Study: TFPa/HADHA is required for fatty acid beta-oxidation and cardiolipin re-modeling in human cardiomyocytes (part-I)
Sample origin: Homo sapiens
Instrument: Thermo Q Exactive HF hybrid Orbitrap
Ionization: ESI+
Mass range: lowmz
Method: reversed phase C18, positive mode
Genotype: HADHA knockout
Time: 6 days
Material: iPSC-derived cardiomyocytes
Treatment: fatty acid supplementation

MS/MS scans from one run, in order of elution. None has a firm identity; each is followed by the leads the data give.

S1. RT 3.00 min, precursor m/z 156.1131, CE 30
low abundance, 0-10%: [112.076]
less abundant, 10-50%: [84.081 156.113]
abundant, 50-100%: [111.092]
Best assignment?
C7H14N3O+; most likely C7H13N3O as [M+H]+. No structure assigned. Likely class: Carboxylic acids and derivatives. Confidence 0.71.
Peaks: 84.081 = C5H10N+ loss of C2H4N2O | 111.092 = C6H11N2+ loss of CH3NO | 112.076 = C6H10NO+ loss of CH4N2 | 156.113 = C7H14N3O+ precursor

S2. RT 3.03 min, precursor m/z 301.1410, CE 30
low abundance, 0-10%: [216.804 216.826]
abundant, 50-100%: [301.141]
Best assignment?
Ion formula C16H22NaO4+; adduct and structure open. A better scan would help confirm this.

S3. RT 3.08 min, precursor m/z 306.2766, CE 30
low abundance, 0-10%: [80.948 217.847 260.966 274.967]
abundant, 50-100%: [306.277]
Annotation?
Ion formula C18H37NNaO+; adduct and structure open. Another ion of the same compound would help confirm this.

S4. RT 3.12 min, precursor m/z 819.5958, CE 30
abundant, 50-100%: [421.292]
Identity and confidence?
Best ion formula, uncertain: C46H84NaO10+.
Peaks: 421.292 = C23H42NaO5+

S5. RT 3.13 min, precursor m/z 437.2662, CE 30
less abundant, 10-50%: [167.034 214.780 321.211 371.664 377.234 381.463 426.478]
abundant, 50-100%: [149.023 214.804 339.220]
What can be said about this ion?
Ion formula C23H42KO5+; adduct and structure open. Another ion of the same compound would help confirm this.

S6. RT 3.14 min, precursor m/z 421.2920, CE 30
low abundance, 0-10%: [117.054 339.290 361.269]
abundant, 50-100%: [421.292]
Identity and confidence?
Best ion formula, uncertain: C23H42NaO5+.
Peaks: 117.054 = C5H9O3+ | 339.290 = C21H39O3+ loss of C2H3NaO2 | 421.292 = C23H42NaO5+ precursor

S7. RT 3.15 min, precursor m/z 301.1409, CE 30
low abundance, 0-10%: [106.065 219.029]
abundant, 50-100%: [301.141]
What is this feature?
Ion formula C16H22NaO4+; adduct and structure open. A better scan would help confirm this.

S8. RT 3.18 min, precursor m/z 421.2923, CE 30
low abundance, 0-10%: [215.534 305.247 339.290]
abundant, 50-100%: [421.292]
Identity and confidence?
Best ion formula, uncertain: C23H42NaO5+. Likely class: Glycerolipids. A better scan would help confirm this. Confidence 0.80.
Peaks: 305.247 = C20H33O2+ | 339.290 = C21H39O3+ loss of C2H3NaO2 | 421.292 = C23H42NaO5+ precursor

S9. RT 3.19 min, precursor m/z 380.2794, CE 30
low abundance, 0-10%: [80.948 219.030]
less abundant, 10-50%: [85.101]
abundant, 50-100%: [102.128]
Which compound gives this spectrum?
Best ion formula, uncertain: C22H38NO4+. Confidence 0.82.
Peaks: 85.101 = C6H13+ | 102.128 = C6H16N+

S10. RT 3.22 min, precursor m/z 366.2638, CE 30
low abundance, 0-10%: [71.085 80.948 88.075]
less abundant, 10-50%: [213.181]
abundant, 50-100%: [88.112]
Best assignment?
Best ion formula, uncertain: C21H36NO4+. Confidence 0.74.
Peaks: 71.085 = C5H11+ | 88.112 = C5H14N+

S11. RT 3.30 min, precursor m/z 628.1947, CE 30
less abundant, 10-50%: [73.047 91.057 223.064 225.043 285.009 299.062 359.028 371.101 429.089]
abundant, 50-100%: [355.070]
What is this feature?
Reads as siloxane background ion. Confidence 0.95.

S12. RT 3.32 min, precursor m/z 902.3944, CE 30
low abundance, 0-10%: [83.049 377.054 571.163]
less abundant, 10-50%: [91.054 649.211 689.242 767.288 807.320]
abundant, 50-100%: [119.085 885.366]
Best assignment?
Best ion formula, uncertain: C53H62NO8P2+. Another ion of the same compound would help confirm this. Confidence 0.75.
Peaks: 83.049 = C5H7O+ | 91.054 = C7H7+ | 119.085 = C9H11+ | 377.054 = C14H19O8P2+ | 571.163 = C29H33O8P2+ | 649.211 = C35H39O8P2+ | 689.242 = C38H43O8P2+ | 767.288 = C44H49O8P2+ | 807.320 = C47H53O8P2+ loss of C6H9N | 885.366 = C53H59O8P2+ loss of NH3

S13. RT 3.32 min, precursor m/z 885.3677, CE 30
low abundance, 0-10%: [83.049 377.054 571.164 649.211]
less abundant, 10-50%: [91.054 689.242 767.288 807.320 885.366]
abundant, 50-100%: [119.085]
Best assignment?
Tentatively CC(C)(c1ccccc1)c1ccc(OP2(=O)OCC3(CO2)COP(=O)(Oc2ccc(C(C)(C)c4ccccc4)cc2C(C)(C)c2ccccc2)OC3)c(C(C)(C)c2ccccc2)c1 (C53H58O8P2, [M+H]+). Confidence 0.57.
Peaks: 83.049 = C5H7O+ | 91.054 = C7H7+ | 119.085 = C9H11+ | 377.054 = C14H19O8P2+ | 571.164 = C29H33O8P2+ | 649.211 = C35H39O8P2+ | 689.242 = C38H43O8P2+ | 767.288 = C44H49O8P2+ | 807.320 = C47H53O8P2+ loss of C6H6 | 885.366 = C53H59O8P2+ precursor
Possible structures for C53H58O8P2 [M+H]+ (probability): CC(C)(c1ccccc1)c1ccc(OP2(=O)OCC3(CO2)COP(=O)(Oc2ccc(C(C)(C)c4ccccc4)cc2C(C)(C)c2ccccc2)OC3)c(C(C)(C)c2ccccc2)c1 0.57 | something else 0.43

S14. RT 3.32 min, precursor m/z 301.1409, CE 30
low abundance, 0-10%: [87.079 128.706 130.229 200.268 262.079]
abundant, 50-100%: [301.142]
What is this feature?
Ion formula C16H22NaO4+; adduct and structure open. A better scan would help confirm this.

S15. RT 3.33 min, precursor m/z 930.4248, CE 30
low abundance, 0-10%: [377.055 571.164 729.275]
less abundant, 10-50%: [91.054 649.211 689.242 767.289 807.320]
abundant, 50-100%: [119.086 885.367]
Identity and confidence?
Losses from the precursor: C2H7N to 885.367. Fragments with one fitting formula: 119.086 C9H11+, 91.054 C7H7+. Commonly read as 91.054 (benzyl or tropylium), though other structures fit. No confident formula. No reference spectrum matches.
